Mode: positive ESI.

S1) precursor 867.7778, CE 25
strong (>30%): 867.778 [C55H104NaO5+ (precursor)]
medium (5-30%): 81.071 [C6H9+] 83.086 [C6H11+] 85.102 [C6H13+] 95.086 [C7H11+] 97.102 [C7H13+] 109.102 [C8H13+] 565.519 [C34H70NaO4+] 566.523 579.535 [C35H72NaO4+] 580.538 593.551 [C36H74NaO4+] 594.554
weak (<5%): 96.089 111.117 [C8H15+] 123.117 [C9H15+] 125.133 137.133 [C10H17+] 239.237 253.253 267.269 [C18H35O+] 551.504 552.507 563.542 585.520 607.565 [C37H76NaO4+] 608.571 622.585
Result: Ion formula C55H104NaO5+; adduct and structure open. Likely class: Glycerolipids. Another ion of the same compound would help confirm this. Estimated probability 0.97. The spectrum may be mixed. Retention 17.0 min.

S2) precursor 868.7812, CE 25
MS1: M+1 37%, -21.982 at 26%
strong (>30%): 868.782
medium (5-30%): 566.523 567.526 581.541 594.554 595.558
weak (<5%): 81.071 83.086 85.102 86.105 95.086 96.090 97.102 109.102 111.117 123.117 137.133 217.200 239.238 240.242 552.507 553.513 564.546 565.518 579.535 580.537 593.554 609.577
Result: By mass alone: 137.133 C10H17+, 123.117 C9H15+, 111.117 C8H15+, 109.102 C8H13+, 97.102 C7H13+, 95.086 C7H11+, 85.102 C6H13+, 83.086 C6H11+, 81.071 C6H9+. Retention 17.0 min.

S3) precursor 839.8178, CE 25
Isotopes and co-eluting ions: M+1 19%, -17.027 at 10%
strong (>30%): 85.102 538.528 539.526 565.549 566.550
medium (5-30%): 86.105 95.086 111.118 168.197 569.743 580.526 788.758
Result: By mass alone: 111.118 C8H15+, 95.086 C7H11+, 85.102 C6H13+. Retention 17.0 min.

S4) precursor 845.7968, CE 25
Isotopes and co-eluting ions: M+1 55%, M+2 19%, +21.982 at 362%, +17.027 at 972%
strong (>30%): 83.086 [C6H11+] 85.102 [C6H13+] 95.086 [C7H11+] 97.102 [C7H13+] 111.117 [C8H15+] 563.538 589.555
medium (5-30%): 81.071 [C6H9+] 99.117 [C7H15+] 100.960 107.086 [C8H11+] 109.102 [C8H13+] 123.117 [C9H15+] 135.118 [C10H15+] 149.133 [C11H17+] 265.253 339.298 361.940 565.553 575.504 577.518 591.574 [C39H75O3+]
Result: C55H105O5+; most likely C55H104O5 as [M+H]+. No structure assigned. Estimated probability 0.79. Retention 17.0 min.

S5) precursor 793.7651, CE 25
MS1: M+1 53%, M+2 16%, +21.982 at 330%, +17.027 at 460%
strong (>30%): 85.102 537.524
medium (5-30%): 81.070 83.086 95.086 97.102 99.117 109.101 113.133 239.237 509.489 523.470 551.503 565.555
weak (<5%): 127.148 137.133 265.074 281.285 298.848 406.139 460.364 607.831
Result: Ion formula C51H101O5+; adduct and structure open. Retention 17.0 min.

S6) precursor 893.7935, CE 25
strong (>30%): 893.793 [C57H106NaO5+ (precursor)]
medium (5-30%): 81.071 [C6H9+] 83.086 [C6H11+] 85.102 [C6H13+] 95.086 [C7H11+] 97.102 [C7H13+] 109.102 [C8H13+] 580.539 591.534 [C36H72NaO4+] 592.539 594.554 606.556 620.572
weak (<5%): 111.117 [C8H15+] 121.102 [C9H13+] 123.118 [C9H15+] 135.118 [C10H15+] 564.505 566.520 578.522 579.536 580.329 593.552 605.551 607.568 608.573 619.566 [C38H76NaO4+] 622.584
Result: Ion formula C57H106NaO5+; adduct and structure open. Another ion of the same compound would help confirm this. Estimated probability 0.95. The spectrum may be mixed. Retention 17.0 min.

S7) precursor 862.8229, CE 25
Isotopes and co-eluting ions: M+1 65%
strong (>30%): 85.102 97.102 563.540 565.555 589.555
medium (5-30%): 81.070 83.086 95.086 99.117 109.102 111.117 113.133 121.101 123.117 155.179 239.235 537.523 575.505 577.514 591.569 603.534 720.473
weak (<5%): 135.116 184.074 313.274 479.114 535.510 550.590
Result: Ion formula C55H108NO5+; adduct and structure open. Retention 17.1 min.

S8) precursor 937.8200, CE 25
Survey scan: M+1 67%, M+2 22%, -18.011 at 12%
strong (>30%): 937.819 [C59H110NaO6+ (precursor)]
weak (<5%): 81.071 [C6H9+] 83.086 [C6H11+] 85.102 [C6H13+] 95.086 [C7H11+] 97.102 [C7H13+] 109.102 [C8H13+] 111.117 [C8H15+] 121.102 [C9H13+] 123.117 [C9H15+] 135.117 [C10H15+] 265.253 [C18H33O+] 571.472 [C35H64NaO4+] 577.518 [C35H70NaO4+] 599.502 [C37H68NaO4+] 605.551 [C37H74NaO4+] 627.533 [C39H72NaO4+] 631.566 [C39H76NaO4+] 633.581 [C39H78NaO4+] 653.548 655.564 659.597 [C41H80NaO4+] 681.580 687.629 [C43H84NaO4+]
Result: C59H110NaO6+; most likely C59H110O6 as [M+Na]+. No structure assigned. Likely class: Glycerolipids. Estimated probability 0.88. Retention 17.1 min.

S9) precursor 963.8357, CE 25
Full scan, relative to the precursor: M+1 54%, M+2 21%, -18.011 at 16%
strong (>30%): 963.834 [C61H112NaO6+ (precursor)]
medium (5-30%): 107.093 681.579
weak (<5%): 81.071 [C6H9+] 83.086 [C6H11+] 95.086 [C7H11+] 97.102 [C7H13+] 107.085 [C8H11+] 109.102 [C8H13+] 111.117 [C8H15+] 121.102 [C9H13+] 135.117 [C10H15+] 240.964 265.253 [C18H33O+] 442.381 597.487 [C37H66NaO4+] 599.504 [C37H68NaO4+] 603.536 625.518 [C39H70NaO4+] 631.567 653.549 [C41H74NaO4+] 659.600 707.593 709.608
Result: Ion formula C61H112NaO6+; adduct and structure open. Likely class: Glycerolipids. Estimated probability 0.97. Retention 17.1 min.

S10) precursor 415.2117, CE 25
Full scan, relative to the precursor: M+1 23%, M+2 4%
strong (>30%): 119.086 [C9H11+]
weak (<5%): 133.065
Result: Ion formula probably C24H31O6+. Estimated probability 0.69. Retention 17.1 min.
Chance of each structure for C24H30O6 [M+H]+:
Dimethyldibenzylidene sorbitol, Cc1ccc(C2OC3COC(c4ccc(C)c(C)c4)OC3C(C(O)CO)O2)cc1C (0.11)
CCc1ccc(C2OC3COC(c4ccc(CC)cc4)OC3C(C(O)CO)O2)cc1 (0.07)
not listed (0.82)

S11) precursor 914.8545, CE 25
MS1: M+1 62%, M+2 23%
strong (>30%): 85.102 [C6H13+] 392.390 [C26H50NO+] 523.601 537.526 [C35H69O3+] 565.558 [C37H73O3+] 641.585
medium (5-30%): 81.071 [C6H9+] 83.086 [C6H11+] 95.086 [C7H11+] 97.102 [C7H13+] 99.117 [C7H15+] 109.101 [C8H13+] 111.117 [C8H15+] 113.133 [C8H17+] 121.101 [C9H13+] 123.117 [C9H15+] 127.148 [C9H19+] 166.012 184.074 393.391 412.335 522.598 563.538 591.570 615.569 627.534 655.561 691.026
Result: Ion formula probably C59H112NO5+. Estimated probability 0.87. Retention 17.1 min.

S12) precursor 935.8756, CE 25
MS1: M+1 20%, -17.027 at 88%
strong (>30%): 81.071 [C6H9+] 83.086 [C6H11+] 95.086 [C7H11+] 97.102 [C7H13+] 109.102 [C8H13+] 579.527 580.529 606.554 607.557 608.561 633.574 634.582 [C40H76NO4+] 635.588 636.591 661.604 [C42H79NO4+•] 662.608
medium (5-30%): 82.074 85.102 [C6H13+] 96.089 110.105 111.118 [C8H15+] 121.101 [C9H13+] 123.117 [C9H15+] 135.117 [C10H15+] 578.524 605.542 [C38H71NO4+•] 632.570 660.599
Result: Ion formula probably C58H115N2O6+. Another ion of the same compound would help confirm this. Estimated probability 0.90. Retention 17.1 min.

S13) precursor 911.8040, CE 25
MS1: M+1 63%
strong (>30%): 911.804 [C57H108NaO6+ (precursor)]
medium (5-30%): 605.551 627.532
weak (<5%): 81.071 [C6H9+] 83.086 [C6H11+] 85.102 [C6H13+] 95.086 [C7H11+] 97.102 [C7H13+] 109.102 [C8H13+] 111.117 [C8H15+] 123.117 [C9H15+] 227.945 239.237 [C16H31O+] 551.505 573.484 577.518 [C35H70NaO4+] 579.534 [C35H72NaO4+] 599.502 [C37H68NaO4+] 601.517 607.566 [C37H76NaO4+] 629.548 633.582 [C39H78NaO4+] 655.564
Result: Ion formula probably C57H108NaO6+. Likely class: Glycerolipids. Estimated probability 0.82. Retention 17.1 min.

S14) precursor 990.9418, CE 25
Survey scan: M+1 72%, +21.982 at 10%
strong (>30%): 102.128
medium (5-30%): 85.102 [C6H13+]
Result: Ion formula probably C63H124NO6+. Estimated probability 0.57. Retention 17.1 min.

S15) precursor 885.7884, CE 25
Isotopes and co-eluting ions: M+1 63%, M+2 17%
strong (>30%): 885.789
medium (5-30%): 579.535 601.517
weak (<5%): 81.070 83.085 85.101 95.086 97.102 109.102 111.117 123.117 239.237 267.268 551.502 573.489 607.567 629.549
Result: Ion formula C55H106NaO6+; adduct and structure open. Retention 17.1 min.

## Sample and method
Mass spectrometer: Thermo Q Exactive Orbitrap
Run type: pooled QC
Method: positive ion mode
Run details: chromatography: Reversed phase; ACQUITY UPLC CSH C18 (150 x 2.1mm,1.7um); material: Renal cancer cells (RCC4)
Dataset: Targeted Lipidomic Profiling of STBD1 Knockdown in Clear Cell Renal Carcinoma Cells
